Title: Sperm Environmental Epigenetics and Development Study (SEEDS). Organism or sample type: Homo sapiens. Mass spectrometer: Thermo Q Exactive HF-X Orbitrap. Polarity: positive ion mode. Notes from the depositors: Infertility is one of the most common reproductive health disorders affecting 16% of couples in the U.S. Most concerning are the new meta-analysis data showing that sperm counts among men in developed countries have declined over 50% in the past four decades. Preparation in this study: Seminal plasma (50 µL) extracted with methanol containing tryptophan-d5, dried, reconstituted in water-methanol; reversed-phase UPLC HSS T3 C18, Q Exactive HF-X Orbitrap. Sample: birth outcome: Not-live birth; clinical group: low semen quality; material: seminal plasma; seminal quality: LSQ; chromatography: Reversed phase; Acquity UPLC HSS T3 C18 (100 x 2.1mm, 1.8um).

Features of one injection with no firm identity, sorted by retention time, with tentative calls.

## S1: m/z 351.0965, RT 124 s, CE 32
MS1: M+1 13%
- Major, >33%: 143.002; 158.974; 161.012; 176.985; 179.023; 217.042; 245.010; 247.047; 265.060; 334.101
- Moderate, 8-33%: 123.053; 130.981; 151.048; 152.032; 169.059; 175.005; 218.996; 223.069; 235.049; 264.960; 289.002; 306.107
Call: Reads as calcium adduct ion (CaC12H23O9+). This scan alone may not settle the call.

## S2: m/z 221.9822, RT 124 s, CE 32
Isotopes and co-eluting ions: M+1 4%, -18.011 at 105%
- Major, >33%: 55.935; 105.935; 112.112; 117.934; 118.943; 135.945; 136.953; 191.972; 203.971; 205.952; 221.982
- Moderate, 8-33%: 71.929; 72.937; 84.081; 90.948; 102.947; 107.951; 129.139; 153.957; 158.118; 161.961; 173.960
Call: Likely inorganic or metal-containing ion.

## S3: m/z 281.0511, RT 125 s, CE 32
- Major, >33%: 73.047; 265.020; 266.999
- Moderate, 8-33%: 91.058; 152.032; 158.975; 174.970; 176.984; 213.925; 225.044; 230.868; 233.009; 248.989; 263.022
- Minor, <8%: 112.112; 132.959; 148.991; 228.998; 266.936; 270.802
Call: Likely siloxane background ion. The spectrum may be mixed.

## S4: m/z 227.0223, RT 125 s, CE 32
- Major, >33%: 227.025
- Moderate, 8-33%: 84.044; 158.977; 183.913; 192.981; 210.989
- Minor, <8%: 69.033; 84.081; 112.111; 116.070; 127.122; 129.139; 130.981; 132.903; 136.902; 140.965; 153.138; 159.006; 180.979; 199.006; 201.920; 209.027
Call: Likely inorganic or metal-containing ion. The spectrum may be mixed.

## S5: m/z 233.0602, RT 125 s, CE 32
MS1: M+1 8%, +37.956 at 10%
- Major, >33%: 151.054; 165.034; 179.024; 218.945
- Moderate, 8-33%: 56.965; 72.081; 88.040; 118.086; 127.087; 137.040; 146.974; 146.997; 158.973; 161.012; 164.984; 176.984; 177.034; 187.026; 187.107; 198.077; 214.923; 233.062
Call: Low-mass fragments fit 127.087 C6H11N2O+, 118.086 C5H12NO2+, 72.081 C4H10N+. No formula scored well. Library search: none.

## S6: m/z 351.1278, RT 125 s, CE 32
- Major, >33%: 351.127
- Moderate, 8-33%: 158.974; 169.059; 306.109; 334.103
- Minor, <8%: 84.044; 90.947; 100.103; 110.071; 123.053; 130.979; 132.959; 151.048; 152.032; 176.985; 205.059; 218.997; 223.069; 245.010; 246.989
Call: Best ion formula, uncertain: C13H20N4NaO6+. This scan alone may not settle the call. The spectrum may be mixed.

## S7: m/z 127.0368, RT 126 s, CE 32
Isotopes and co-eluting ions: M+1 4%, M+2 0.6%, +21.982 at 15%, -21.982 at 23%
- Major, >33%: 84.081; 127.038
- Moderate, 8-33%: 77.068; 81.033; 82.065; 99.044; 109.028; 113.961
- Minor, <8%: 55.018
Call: Low-mass fragments fit 99.044 C5H7O2+, 81.033 C5H5O+, 55.018 C3H3O+. No formula scored well. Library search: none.

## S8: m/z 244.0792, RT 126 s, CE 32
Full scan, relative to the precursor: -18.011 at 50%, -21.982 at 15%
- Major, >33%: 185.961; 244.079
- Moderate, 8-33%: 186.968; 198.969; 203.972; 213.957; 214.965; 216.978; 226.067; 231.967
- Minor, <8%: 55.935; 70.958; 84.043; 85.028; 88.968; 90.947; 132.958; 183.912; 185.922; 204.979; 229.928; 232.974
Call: The ion is C8H15NNaO6+. This scan alone may not settle the call. Much of the strong signal is not assigned to this ion.

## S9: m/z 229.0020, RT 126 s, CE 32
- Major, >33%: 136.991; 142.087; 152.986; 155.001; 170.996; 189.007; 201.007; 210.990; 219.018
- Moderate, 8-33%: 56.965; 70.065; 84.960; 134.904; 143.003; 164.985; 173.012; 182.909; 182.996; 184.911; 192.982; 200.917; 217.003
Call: Precursor loses CO to 201.007, C2H2O3 to 155.001. No formula scored well. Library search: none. The spectrum may be mixed.

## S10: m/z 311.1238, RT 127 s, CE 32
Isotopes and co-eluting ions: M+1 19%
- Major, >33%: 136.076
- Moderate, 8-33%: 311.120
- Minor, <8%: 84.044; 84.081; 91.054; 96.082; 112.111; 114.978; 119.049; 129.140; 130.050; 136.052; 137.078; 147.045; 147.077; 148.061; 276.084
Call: [M+H]+ of C14H18N2O6; probably tyrosylglutamic acid, NC(Cc1ccc(O)cc1)C(=O)NC(CCC(=O)O)C(=O)O or a near isomer. Class: Carboxylic acids and derivatives.
Chance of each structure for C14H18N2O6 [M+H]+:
  tyrosylglutamic acid, NC(Cc1ccc(O)cc1)C(=O)NC(CCC(=O)O)C(=O)O (0.74)
  not listed (0.26)
Peak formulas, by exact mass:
  m/z 84.044 C4H6NO+
  m/z 119.049 C8H7O+
  m/z 136.076 C8H10NO+
  m/z 147.077 C5H11N2O3+
  m/z 148.061 C5H10NO4+
  m/z 311.120 precursor

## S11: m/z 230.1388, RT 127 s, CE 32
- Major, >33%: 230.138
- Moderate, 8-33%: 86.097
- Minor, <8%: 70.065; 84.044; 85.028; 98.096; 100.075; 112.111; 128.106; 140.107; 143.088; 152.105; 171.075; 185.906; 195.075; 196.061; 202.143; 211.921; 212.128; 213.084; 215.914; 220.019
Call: The ion is C11H20NO4+. This scan alone may not settle the call. The spectrum may be mixed.
Peak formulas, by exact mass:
  m/z 70.065 C4H8N+
  m/z 84.044 C4H6NO+
  m/z 85.028 C4H5O2+
  m/z 86.097 C5H12N+
  m/z 98.096 C6H12N+
  m/z 100.075 C5H10NO+
  m/z 140.107 C8H14NO+ (loss of C3H6O3)
  m/z 202.143 C10H20NO3+ (loss of CO)
  m/z 212.128 C11H18NO3+ (loss of H2O)
  m/z 230.138 precursor

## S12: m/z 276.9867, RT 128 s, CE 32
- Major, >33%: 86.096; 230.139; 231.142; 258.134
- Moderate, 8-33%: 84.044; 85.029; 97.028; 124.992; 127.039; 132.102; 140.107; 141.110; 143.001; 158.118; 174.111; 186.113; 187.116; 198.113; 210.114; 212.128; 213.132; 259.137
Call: Low-mass fragments fit 97.028 C5H5O2+, 85.029 C4H5O2+. No formula scored well. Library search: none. The spectrum may be mixed.

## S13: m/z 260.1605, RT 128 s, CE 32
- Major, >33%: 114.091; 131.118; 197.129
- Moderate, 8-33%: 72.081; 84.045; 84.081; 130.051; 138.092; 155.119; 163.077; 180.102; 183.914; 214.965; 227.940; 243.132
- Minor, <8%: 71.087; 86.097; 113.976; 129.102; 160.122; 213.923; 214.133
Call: Precursor loses C5H7NO3 to 131.118. Candidate ion formulas, none certain: C11H22N3O4+ 0.97. Top candidate: [M+H]+ of C11H21N3O4. Assuming C11H22N3O4+: assigned ions: 197.129 C10H17N2O2+, 180.102 C10H14NO2+, 155.119 C8H15N2O+, 138.092 C8H12NO+, 131.118 C6H15N2O+, 130.051 C5H8NO3+, 129.102 C6H13N2O+, 114.091 C6H12NO+, 86.097 C5H12N+, 84.081 C5H10N+, 84.045 C4H6NO+, 72.081 C4H10N+. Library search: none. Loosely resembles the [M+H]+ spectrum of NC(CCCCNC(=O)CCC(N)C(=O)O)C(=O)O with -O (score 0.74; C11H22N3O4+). The spectrum may be mixed.

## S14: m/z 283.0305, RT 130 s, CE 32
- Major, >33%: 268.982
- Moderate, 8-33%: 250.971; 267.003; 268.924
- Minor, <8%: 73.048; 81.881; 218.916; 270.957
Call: Likely inorganic or metal-containing ion. The spectrum may be mixed.

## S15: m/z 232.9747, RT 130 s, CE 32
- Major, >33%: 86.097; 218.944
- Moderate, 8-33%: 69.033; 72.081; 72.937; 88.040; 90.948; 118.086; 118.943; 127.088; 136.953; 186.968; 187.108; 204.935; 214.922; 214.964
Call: No formula scored well. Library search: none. The spectrum may be mixed.

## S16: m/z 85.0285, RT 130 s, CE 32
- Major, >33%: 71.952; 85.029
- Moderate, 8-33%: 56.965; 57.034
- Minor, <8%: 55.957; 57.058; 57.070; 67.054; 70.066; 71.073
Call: The ion is C4H5O2+. Another ion of the same compound would help confirm this. The spectrum may be mixed.

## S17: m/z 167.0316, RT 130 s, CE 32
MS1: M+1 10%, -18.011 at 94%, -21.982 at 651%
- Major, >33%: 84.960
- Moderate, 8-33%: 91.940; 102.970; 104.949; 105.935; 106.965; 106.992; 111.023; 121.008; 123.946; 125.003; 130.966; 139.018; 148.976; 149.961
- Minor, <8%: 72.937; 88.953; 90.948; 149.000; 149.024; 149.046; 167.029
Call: Likely inorganic or metal-containing ion.

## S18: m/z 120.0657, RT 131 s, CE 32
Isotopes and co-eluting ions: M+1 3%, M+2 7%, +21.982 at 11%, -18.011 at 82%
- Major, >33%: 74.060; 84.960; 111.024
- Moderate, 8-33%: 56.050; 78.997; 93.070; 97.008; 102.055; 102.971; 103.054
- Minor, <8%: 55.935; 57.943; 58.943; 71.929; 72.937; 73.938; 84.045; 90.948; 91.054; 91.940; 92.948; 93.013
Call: Tentatively threonine, CC(O)C(N)C(=O)O (C4H9NO3, [M+H]+).

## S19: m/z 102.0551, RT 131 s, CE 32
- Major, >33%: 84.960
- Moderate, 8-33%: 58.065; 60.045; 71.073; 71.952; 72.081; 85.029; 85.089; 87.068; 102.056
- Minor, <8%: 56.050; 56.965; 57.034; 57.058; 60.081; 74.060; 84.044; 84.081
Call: Likely formula C4H7NO2 ([M+H]+, ion C4H8NO2+). Much of the strong signal is not assigned to this ion. The spectrum may be mixed.

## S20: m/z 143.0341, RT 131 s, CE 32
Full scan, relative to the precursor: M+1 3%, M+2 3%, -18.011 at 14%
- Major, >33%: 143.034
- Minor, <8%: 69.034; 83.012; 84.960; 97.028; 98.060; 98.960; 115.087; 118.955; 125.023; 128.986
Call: Likely formula C6H6O4 ([M+H]+, ion C6H7O4+).

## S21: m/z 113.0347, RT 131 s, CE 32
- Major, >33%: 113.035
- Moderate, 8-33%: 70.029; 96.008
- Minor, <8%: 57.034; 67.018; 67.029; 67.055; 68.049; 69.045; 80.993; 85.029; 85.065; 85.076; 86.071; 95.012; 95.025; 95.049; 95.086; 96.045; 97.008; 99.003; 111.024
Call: Tentatively Uracil, O=c1cc[nH]c(=O)[nH]1 (C4H4N2O2, [M+H]+). The spectrum may be mixed.
Chance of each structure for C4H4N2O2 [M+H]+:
  Uracil, O=c1cc[nH]c(=O)[nH]1 (0.67)
  not listed (0.33)
Peak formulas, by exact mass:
  m/z 57.034 C3H5O+ (loss of CN2O)
  m/z 67.029 C3H3N2+ (loss of CH2O2)
  m/z 69.045 C3H5N2+ (loss of CO2)
  m/z 70.029 C3H4NO+ (loss of HNCO)
  m/z 95.025 C4H3N2O+ (loss of H2O)
  m/z 96.008 C4H2NO2+ (loss of NH3)
  m/z 113.035 precursor

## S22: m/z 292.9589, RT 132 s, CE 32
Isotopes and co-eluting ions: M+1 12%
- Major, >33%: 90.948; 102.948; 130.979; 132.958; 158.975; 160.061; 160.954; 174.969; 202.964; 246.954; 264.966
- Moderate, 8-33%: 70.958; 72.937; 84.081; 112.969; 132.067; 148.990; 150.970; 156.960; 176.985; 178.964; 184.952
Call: Likely inorganic or metal-containing ion.
